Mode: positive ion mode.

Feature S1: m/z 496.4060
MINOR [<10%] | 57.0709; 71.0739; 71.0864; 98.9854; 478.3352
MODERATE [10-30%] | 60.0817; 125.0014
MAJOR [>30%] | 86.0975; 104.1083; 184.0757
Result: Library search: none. No formula scored well. Small ions: 104.1083 C5H14NO+, 86.0975 C5H12N+, 60.0817 C3H10N+. Often a marker: 104.1083 (choline); isomers are possible. RT = 460 s

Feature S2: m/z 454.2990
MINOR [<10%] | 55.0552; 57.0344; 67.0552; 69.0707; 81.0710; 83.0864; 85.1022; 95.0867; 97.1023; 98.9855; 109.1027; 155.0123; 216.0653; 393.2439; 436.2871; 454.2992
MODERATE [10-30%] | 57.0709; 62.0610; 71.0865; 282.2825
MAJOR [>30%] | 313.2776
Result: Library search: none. Formula candidates: C25H44NO4S+, score 0.64; C28H40NO4+, score 0.35. Top candidate: [M+H]+ of C25H43NO4S. Under C25H44NO4S+: fragment formulas: 436.2871 C25H42NO3S+, 393.2439 C23H37O3S+, 95.0867 C7H11+, 85.1022 C6H13+, 83.0864 C6H11+, 81.0710 C6H9+, 71.0865 C5H11+, 62.0610 C2H8NO+, 57.0709 C4H9+. RT = 461 s

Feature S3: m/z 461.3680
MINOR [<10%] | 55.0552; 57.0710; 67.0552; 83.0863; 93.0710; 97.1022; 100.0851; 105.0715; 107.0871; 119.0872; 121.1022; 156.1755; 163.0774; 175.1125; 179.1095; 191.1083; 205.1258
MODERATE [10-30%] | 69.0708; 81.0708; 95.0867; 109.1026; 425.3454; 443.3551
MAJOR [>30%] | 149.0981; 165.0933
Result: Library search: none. No formula scored well. Losses from the precursor: H2O to 443.3551, 2 H2O to 425.3454. Small ions: 156.1755 C10H22N+, 121.1022 C9H13+, 97.1022 C7H13+, 95.0867 C7H11+, 93.0710 C7H9+, 83.0863 C6H11+, 81.0708 C6H9+, 69.0708 C5H9+, 67.0552 C5H7+, 55.0552 C4H7+. RT = 461 s

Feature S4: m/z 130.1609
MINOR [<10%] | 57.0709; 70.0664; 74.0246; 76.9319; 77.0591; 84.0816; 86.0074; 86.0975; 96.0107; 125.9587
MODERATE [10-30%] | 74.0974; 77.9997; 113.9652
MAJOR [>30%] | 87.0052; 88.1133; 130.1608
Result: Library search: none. No formula scored well. Losses from the precursor: C3H6 to 88.1133, C4H8 to 74.0974. Small ions: 88.1133 C5H14N+, 74.0974 C4H12N+, 57.0709 C4H9+. RT = 462 s

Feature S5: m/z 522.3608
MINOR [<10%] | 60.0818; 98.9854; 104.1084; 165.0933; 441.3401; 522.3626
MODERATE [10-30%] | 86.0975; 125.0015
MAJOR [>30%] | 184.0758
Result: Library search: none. No formula scored well. Small ions: 86.0975 C5H12N+, 60.0818 C3H10N+. RT = 462 s

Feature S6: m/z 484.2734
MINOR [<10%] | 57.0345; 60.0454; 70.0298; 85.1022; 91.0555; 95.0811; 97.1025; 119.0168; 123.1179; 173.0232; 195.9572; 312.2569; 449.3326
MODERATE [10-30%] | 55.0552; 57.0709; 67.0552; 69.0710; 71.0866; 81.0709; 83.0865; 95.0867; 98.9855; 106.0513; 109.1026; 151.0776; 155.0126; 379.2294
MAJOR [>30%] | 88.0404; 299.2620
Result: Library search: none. No formula scored well. Small ions: 97.1025 C7H13+, 95.0867 C7H11+, 91.0555 C7H7+, 88.0404 C3H6NO2+, 85.1022 C6H13+, 83.0865 C6H11+, 81.0709 C6H9+, 71.0866 C5H11+, 70.0298 C3H4NO+, 69.0710 C5H9+, 67.0552 C5H7+, 60.0454 C2H6NO+, 57.0709 C4H9+, 57.0345 C3H5O+, 55.0552 C4H7+. RT = 462 s

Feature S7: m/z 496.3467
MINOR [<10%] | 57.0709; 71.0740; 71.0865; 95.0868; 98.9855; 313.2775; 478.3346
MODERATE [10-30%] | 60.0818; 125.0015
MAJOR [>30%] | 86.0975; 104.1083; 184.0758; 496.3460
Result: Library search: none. No formula scored well. Small ions: 104.1083 C5H14NO+, 86.0975 C5H12N+, 60.0818 C3H10N+. Often a marker: 104.1083 (choline); isomers are possible. RT = 463 s

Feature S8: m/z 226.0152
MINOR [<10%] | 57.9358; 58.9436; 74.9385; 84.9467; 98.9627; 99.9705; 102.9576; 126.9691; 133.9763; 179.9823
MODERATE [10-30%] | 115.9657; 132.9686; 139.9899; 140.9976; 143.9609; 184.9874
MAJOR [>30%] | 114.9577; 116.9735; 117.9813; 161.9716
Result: Likely inorganic or metal-containing ion. RT = 464 s

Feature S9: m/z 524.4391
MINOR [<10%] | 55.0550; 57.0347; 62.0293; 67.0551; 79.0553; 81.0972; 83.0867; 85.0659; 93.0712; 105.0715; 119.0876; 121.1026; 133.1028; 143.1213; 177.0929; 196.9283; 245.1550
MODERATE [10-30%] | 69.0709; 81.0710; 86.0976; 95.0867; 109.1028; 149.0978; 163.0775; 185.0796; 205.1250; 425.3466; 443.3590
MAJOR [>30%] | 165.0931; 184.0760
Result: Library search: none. No formula scored well. Small ions: 95.0867 C7H11+, 93.0712 C7H9+, 86.0976 C5H12N+, 83.0867 C6H11+, 81.0710 C6H9+, 79.0553 C6H7+, 69.0709 C5H9+, 67.0551 C5H7+, 55.0550 C4H7+. RT = 464 s

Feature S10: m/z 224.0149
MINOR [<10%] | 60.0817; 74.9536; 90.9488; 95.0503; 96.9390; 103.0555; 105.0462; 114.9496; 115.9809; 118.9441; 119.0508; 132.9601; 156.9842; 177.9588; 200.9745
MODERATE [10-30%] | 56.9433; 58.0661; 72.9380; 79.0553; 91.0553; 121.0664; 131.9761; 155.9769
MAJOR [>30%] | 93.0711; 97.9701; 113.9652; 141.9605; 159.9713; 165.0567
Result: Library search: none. No formula scored well. RT = 465 s

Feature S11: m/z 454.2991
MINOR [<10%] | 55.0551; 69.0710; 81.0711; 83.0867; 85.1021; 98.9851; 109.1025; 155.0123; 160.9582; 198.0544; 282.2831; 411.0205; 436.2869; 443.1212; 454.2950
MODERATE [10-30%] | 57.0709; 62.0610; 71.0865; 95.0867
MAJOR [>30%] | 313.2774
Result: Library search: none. Formula candidates: C25H44NO4S+, score 0.63; C28H40NO4+, score 0.36. Top candidate: [M+H]+ of C25H43NO4S. Under C25H44NO4S+: fragment formulas: 436.2869 C25H42NO3S+, 109.1025 C8H13+, 95.0867 C7H11+, 85.1021 C6H13+, 83.0867 C6H11+, 81.0711 C6H9+, 71.0865 C5H11+, 69.0710 C5H9+, 62.0610 C2H8NO+, 57.0709 C4H9+, 55.0551 C4H7+. RT = 465 s

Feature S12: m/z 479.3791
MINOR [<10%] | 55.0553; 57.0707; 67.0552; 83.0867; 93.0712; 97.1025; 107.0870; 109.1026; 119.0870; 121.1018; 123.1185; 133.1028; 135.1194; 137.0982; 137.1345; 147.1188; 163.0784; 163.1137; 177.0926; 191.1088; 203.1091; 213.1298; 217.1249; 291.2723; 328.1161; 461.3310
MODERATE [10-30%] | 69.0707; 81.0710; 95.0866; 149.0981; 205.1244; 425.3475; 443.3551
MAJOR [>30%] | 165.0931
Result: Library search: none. No formula scored well. Losses from the precursor: 2 H2O to 443.3551, 3 H2O to 425.3475. Small ions: 95.0866 C7H11+, 83.0867 C6H11+, 81.0710 C6H9+, 69.0707 C5H9+, 67.0552 C5H7+. RT = 465 s

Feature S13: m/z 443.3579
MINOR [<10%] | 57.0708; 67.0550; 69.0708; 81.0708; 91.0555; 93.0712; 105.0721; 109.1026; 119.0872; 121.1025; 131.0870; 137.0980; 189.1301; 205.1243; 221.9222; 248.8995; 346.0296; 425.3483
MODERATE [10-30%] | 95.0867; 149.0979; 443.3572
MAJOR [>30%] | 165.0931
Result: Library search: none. Formula candidates: C26H51O3S+, score 0.12. Small ions: 95.0867 C7H11+, 81.0708 C6H9+, 69.0708 C5H9+, 67.0550 C5H7+. RT = 465 s

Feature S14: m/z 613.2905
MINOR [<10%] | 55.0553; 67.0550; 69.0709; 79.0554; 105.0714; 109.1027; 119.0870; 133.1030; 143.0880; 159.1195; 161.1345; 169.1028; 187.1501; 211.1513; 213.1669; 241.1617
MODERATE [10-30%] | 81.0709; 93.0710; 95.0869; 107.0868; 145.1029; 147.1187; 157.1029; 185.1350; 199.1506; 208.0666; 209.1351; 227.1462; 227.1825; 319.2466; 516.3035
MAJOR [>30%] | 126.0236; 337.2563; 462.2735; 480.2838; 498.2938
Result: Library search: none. No formula scored well. Small ions: 107.0868 C8H11+, 95.0869 C7H11+, 93.0710 C7H9+, 81.0709 C6H9+, 79.0554 C6H7+, 69.0709 C5H9+, 67.0550 C5H7+, 55.0553 C4H7+. RT = 466 s

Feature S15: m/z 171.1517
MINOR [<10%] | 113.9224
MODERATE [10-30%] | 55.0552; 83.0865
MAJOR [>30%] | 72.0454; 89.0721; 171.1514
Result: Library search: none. No formula scored well. Small ions: 89.0721 C3H9N2O+, 83.0865 C6H11+, 72.0454 C3H6NO+, 55.0552 C4H7+. RT = 466 s

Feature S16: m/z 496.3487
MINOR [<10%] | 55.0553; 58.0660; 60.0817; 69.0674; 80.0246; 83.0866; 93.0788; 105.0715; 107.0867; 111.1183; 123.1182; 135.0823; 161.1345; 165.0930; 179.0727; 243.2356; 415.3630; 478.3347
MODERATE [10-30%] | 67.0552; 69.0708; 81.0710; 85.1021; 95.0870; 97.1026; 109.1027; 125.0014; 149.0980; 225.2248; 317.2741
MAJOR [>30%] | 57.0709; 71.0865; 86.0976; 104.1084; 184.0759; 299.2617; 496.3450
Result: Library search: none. No formula scored well. Small ions: 97.1026 C7H13+, 86.0976 C5H12N+, 85.1021 C6H13+, 83.0866 C6H11+, 81.0710 C6H9+, 71.0865 C5H11+, 69.0708 C5H9+, 67.0552 C5H7+, 60.0817 C3H10N+, 57.0709 C4H9+, 55.0553 C4H7+. RT = 467 s

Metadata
Sample origin: Mus musculus
Mass spectrometer: Q Exactive
Project: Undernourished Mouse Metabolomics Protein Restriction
